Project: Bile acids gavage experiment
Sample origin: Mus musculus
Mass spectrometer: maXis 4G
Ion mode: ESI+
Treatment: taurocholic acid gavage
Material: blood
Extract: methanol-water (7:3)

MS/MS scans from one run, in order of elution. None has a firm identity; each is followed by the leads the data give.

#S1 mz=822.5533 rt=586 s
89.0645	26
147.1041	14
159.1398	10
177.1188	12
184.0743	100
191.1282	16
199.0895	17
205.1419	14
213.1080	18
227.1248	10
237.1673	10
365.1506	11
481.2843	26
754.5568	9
A weak lead: PC 38:6;O, C46H80NO9P, [M+H]+. This scan alone may not settle the call. (p = 0.68).
Peak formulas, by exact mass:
  147.1041 = C10H13N+•
  184.0743 = C5H15NO4P+
  191.1282 = C9H19O4+
  365.1506 = C19H26O5P+

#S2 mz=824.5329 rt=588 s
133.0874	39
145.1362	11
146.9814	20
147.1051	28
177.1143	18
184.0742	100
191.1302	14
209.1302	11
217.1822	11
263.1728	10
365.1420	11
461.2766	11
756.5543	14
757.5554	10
Best ion formula, uncertain: C45H79NO10P+. This scan alone may not settle the call. (p = 0.75).
Peak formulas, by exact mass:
  146.9814 = C3HNO6+•
  147.1051 = C10H13N+•
  184.0742 = C5H15NO4P+
  191.1302 = C12H17NO+•
  209.1302 = C9H22O3P+
  217.1822 = C15H23N+•

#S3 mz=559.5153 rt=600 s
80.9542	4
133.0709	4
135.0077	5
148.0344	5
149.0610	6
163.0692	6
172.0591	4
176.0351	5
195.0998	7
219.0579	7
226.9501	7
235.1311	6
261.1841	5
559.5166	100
Best ion formula, uncertain: C34H68N2NaO2+. This ion alone may not settle the call.
